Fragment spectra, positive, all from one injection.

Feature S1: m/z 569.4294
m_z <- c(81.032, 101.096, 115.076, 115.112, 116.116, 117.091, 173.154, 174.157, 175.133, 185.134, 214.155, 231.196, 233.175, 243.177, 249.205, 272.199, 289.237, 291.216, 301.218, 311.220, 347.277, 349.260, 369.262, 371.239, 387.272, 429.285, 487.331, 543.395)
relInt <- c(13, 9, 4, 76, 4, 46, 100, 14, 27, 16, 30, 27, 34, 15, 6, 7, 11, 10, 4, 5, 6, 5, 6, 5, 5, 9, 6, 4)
ion <- c("C5H5O+", "C6H13O+", "C6H11O2+", "C7H15O+", NA, "C6H13O2+", "C10H21O2+", NA, "C9H19O3+", NA, NA, "C13H27O3+", "C12H25O4+", NA, "C13H29O4+", NA, "C16H33O4+", "C15H31O5+", "C20H29O2+", "C18H31O4+", "C19H39O5+", "C18H37O6+", NA, NA, NA, NA, NA, NA)
ID: Best ion formula, uncertain: C29H61O10+. Eluted at 8.7 min.

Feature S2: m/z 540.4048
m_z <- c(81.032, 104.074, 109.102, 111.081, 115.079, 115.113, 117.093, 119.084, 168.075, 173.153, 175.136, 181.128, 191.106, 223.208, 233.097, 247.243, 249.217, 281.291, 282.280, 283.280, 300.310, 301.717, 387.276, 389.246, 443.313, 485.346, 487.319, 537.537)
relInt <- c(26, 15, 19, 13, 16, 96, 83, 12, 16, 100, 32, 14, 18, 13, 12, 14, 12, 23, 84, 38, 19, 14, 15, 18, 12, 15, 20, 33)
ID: Small ions: 115.113 C7H15O+, 111.081 C7H11O+. Formula: undetermined. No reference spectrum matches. Eluted at 8.6 min.

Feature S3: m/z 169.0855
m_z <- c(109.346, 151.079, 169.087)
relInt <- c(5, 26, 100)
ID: Best ion formula, uncertain: C9H13O3+. A better scan would help confirm this. Eluted at 9.4 min.

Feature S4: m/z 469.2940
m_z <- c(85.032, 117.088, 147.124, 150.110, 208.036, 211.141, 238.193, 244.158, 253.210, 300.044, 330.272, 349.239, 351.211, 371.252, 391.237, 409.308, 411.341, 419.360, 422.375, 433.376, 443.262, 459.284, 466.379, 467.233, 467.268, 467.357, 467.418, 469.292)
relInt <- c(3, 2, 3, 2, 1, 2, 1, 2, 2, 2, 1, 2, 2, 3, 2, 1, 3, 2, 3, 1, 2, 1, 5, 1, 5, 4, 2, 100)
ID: Best ion formula, uncertain: C27H42NaO5+. This ion alone may not settle the call. Eluted at 8.4 min.

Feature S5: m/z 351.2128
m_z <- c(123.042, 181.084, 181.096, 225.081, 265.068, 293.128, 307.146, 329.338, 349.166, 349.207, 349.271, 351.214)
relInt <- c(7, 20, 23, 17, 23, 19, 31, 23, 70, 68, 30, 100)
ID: Best ion formula, uncertain: C18H32NaO5+. The call may need more than this one scan. Some main peaks are unassigned, so the spectrum may be mixed. Eluted at 9.8 min.

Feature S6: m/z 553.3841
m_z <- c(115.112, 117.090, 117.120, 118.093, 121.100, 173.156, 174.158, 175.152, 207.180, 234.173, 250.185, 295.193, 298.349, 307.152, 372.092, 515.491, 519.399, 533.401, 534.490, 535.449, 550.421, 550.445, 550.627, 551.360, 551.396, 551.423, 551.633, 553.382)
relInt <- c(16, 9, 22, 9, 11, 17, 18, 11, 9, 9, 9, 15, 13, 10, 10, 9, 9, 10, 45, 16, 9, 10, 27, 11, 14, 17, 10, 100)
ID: Mass differences fit H2S to 519.399. Small ions: 115.112 C7H15O+. Formula: undetermined. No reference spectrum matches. Eluted at 8.6 min.

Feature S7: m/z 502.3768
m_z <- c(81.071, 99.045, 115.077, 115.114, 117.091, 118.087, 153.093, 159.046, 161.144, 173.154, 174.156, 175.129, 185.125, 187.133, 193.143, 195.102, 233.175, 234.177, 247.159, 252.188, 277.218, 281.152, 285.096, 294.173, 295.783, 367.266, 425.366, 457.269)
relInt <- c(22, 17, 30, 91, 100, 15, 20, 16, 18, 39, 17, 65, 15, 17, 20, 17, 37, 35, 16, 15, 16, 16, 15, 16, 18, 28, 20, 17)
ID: Small ions: 173.154 C10H21O2+, 118.087 C5H12NO2+. Formula: undetermined. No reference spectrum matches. Eluted at 8.4 min.

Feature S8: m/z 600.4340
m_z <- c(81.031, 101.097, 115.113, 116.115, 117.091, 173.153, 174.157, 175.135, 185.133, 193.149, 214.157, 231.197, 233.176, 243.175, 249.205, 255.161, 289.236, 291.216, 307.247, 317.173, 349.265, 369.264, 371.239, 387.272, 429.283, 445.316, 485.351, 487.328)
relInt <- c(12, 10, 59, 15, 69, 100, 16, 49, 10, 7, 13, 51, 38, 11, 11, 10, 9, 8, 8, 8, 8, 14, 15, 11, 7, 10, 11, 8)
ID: Small ions: 117.091 C6H13O2+, 101.097 C6H13O+. Formula: undetermined. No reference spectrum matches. Eluted at 8.8 min.

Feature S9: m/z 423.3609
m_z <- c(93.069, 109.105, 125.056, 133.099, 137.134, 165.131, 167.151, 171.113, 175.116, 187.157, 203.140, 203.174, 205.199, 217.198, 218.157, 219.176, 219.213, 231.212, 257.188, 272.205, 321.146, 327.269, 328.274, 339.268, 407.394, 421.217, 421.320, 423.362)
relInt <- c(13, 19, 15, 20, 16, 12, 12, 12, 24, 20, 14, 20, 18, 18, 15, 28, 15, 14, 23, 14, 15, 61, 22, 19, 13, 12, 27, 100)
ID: Best ion formula, uncertain: C30H47O+. Eluted at 8.5 min.

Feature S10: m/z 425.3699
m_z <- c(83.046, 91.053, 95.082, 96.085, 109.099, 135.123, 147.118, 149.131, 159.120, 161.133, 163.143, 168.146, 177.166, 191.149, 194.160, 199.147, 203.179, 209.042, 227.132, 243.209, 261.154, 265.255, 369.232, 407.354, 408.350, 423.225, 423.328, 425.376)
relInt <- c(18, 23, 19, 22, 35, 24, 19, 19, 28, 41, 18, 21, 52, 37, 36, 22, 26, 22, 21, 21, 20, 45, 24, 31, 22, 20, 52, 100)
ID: Best ion formula, uncertain: C25H49N2O3+. A better scan would help confirm this. Eluted at 8.6 min.

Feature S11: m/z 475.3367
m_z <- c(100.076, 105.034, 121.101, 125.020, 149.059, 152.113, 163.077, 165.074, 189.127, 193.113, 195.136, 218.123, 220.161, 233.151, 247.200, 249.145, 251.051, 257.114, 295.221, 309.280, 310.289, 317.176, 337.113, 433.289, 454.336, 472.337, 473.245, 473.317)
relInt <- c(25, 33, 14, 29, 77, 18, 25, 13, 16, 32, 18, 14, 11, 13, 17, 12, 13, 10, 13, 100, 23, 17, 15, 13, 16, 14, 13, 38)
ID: Best ion formula, uncertain: C29H47O5+. A better scan would help confirm this. Eluted at 8.8 min.

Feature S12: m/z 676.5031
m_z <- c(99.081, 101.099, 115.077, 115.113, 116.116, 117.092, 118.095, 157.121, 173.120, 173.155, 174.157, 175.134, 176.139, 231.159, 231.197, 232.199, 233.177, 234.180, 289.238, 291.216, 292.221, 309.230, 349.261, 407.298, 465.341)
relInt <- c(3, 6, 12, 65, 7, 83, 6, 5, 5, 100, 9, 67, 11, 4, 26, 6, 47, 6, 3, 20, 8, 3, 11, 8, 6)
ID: Small ions: 117.092 C6H13O2+, 115.113 C7H15O+. Formula: undetermined. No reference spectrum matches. Eluted at 9.5 min.

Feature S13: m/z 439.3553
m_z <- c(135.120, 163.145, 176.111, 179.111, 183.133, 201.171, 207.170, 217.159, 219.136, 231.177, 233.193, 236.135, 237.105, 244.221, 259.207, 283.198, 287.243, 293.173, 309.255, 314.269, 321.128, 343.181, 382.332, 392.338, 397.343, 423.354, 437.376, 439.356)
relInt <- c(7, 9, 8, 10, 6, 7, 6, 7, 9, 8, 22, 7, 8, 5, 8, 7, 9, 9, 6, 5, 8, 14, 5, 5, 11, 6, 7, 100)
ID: Best ion formula, uncertain: C30H47O2+. Eluted at 8.4 min.

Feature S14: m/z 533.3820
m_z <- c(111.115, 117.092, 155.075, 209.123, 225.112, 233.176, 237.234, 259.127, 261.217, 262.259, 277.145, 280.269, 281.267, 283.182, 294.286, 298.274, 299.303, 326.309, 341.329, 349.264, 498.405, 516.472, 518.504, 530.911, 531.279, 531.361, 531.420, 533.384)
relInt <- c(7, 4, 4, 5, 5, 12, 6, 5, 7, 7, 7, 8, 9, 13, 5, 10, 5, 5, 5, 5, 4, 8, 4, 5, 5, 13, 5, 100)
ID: Small ions: 117.092 C6H13O2+. Formula: undetermined. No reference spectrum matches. Eluted at 8.6 min.

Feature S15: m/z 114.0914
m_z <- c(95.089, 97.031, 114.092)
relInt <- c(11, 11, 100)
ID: Ion formula C6H12NO+; adduct and structure open. A better scan would help confirm this. Eluted at 8.8 min.

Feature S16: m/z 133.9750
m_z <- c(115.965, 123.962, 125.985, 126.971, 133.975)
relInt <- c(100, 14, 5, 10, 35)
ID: Reads as inorganic or metal-containing ion. A better scan would help confirm this. Eluted at 10.0 min.

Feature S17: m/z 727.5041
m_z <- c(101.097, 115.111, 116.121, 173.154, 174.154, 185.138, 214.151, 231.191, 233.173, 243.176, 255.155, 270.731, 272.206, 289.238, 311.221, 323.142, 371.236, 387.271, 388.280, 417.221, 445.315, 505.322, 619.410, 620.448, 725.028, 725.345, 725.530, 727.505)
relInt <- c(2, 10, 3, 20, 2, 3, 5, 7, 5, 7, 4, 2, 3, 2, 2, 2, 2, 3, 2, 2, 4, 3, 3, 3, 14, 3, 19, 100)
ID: Small ions: 173.154 C10H21O2+, 101.097 C6H13O+. Formula: undetermined. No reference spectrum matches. Eluted at 9.8 min.

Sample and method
Species: Homo sapiens
Acquired on: maXis
Preparation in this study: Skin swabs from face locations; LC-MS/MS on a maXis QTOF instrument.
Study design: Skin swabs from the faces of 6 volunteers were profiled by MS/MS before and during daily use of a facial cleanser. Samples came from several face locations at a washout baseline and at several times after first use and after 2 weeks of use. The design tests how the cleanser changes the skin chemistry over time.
Material: facial skin swab
Treatment: Colgate facial cleanser
Time: day 1, 0 hours after first use
Data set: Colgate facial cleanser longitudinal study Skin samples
Keywords: Facial cleanser, skin, temporal
